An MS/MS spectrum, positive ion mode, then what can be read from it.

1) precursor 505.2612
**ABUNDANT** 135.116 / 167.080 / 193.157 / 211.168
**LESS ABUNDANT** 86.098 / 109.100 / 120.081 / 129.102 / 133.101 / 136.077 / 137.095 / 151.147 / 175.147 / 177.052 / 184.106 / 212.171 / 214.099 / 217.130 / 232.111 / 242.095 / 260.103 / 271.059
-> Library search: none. Formula: undetermined. Fragments with one fitting formula: 133.101 C10H13+, 120.081 C8H10N+. RT 240 s.

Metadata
Source given for the study: food metagenome
Mass spectrometer: maXis
Preparation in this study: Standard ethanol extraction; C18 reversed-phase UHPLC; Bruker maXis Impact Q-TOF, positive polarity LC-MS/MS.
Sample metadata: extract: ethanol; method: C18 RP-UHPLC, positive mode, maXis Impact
Study: GFOP - Food - Plate12 fruit vegetable
Tags: Global FoodOmics, food, fruit, vegetable, GFOP, metabolome
